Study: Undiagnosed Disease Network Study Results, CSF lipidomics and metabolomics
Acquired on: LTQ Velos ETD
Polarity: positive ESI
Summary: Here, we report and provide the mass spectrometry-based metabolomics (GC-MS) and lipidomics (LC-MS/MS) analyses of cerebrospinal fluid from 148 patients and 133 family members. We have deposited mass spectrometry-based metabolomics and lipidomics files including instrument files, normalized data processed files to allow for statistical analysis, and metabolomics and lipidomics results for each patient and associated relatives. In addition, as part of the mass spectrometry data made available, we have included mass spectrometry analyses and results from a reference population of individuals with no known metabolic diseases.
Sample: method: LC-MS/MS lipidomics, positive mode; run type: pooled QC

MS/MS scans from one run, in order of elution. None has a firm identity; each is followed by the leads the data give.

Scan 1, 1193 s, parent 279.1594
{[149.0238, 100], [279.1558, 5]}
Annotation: Ion C16H23O4+, likely [M+H]+ of C16H22O4; structure open. Likely class: Benzene and substituted derivatives. Confidence 0.77.
Structure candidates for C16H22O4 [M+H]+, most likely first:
Dibutyl phthalate, CCCCOC(=O)c1ccccc1C(=O)OCCCC 0.27
Octyl hydrogen phthalate, CCCCCCCCOC(=O)c1ccccc1C(=O)O 0.06
Diisobutyl phthalate, CC(C)COC(=O)c1ccccc1C(=O)OCC(C)C 0.06
none of these 0.61
Assigned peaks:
m/z 149.0238 C8H5O3+ (C8H18O lost)

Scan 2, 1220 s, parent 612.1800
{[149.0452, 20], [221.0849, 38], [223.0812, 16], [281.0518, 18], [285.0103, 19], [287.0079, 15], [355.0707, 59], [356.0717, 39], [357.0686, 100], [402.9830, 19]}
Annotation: Fragments with one fitting formula: 149.0452 C5H9O5+.

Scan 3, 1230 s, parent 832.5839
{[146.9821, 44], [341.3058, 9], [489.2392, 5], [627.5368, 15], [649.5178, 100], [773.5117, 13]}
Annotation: A weak lead: PC 38:4, C46H84NO8P, [M+Na]+. Confidence 0.50.
Assigned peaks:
m/z 146.9821 C2H5NaO4P+
m/z 341.3058 C21H41O3+
m/z 489.2392 C25H39NaO6P+
m/z 627.5368 C41H71O4+
m/z 773.5117 C43H75NaO8P+ (C3H9N lost)

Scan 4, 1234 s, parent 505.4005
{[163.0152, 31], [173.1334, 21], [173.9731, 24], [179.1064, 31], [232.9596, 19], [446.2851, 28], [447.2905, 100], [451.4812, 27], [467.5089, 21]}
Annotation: Tentative composition C30H53N2O4+. This scan alone may not settle the call.

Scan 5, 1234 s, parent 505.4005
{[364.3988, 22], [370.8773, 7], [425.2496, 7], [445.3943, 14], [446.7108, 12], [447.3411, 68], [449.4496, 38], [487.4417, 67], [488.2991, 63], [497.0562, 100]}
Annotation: Tentative composition C30H53N2O4+. This scan alone may not settle the call. Some main peaks are unassigned, so the spectrum may be mixed.

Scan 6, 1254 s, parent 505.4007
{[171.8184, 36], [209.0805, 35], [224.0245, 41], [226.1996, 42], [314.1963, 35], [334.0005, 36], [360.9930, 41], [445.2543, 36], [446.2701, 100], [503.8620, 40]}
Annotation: Tentative composition C30H53N2O4+. This scan alone may not settle the call.

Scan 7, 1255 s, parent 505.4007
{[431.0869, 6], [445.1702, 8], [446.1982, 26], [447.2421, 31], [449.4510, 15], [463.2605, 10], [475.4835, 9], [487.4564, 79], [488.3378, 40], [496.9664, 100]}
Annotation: Tentative composition C30H53N2O4+. This scan alone may not settle the call.

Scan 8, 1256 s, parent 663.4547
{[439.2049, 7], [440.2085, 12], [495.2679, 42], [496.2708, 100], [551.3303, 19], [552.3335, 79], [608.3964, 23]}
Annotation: Likely Tris(2,4-di-tert-butylphenyl)phosphate, CC(C)(C)c1ccc(OP(=O)(Oc2ccc(C(C)(C)C)cc2C(C)(C)C)Oc2ccc(C(C)(C)C)cc2C(C)(C)C)c(C(C)(C)C)c1 (C42H63O4P, [M+H]+).

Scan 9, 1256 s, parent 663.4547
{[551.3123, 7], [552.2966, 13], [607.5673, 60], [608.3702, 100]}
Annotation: Composition C42H64O4P+; not identified further. This scan alone may not settle the call. Some main peaks are unassigned, so the spectrum may be mixed.

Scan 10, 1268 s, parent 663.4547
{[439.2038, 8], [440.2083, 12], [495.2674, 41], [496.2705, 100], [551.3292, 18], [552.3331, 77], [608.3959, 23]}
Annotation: Likely Tris(2,4-di-tert-butylphenyl)phosphate, CC(C)(C)c1ccc(OP(=O)(Oc2ccc(C(C)(C)C)cc2C(C)(C)C)Oc2ccc(C(C)(C)C)cc2C(C)(C)C)c(C(C)(C)C)c1 (C42H63O4P, [M+H]+).

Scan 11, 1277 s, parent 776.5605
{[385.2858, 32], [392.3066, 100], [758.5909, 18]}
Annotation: Composition C45H79NO7P+; not identified further. Likely class: Glycerophospholipids. This scan alone may not settle the call. Confidence 0.96.

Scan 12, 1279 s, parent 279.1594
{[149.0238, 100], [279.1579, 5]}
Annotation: Ion C16H23O4+, likely [M+H]+ of C16H22O4; structure open. Likely class: Benzene and substituted derivatives. Confidence 0.82.
Structure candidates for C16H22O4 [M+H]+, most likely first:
Octyl hydrogen phthalate, CCCCCCCCOC(=O)c1ccccc1C(=O)O 0.26
Dibutyl phthalate, CCCCOC(=O)c1ccccc1C(=O)OCCCC 0.08
Diisobutyl phthalate, CC(C)COC(=O)c1ccccc1C(=O)OCC(C)C 0.07
none of these 0.59
Assigned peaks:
m/z 149.0238 C8H5O3+ (C8H18O lost)
m/z 279.1579 C16H23O4+ (precursor)

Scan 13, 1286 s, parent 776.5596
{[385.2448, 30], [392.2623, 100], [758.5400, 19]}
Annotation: Composition C45H79NO7P+; not identified further. This scan alone may not settle the call.

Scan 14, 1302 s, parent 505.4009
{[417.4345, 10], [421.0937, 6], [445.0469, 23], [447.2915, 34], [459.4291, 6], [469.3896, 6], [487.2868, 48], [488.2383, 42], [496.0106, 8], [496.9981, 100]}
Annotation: Tentative composition C30H53N2O4+. This scan alone may not settle the call. Some main peaks are unassigned, so the spectrum may be mixed.

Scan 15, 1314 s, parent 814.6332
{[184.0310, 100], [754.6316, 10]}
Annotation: Tentative composition C46H89NO8P+. Likely class: Glycerophospholipids. Confidence 0.82.
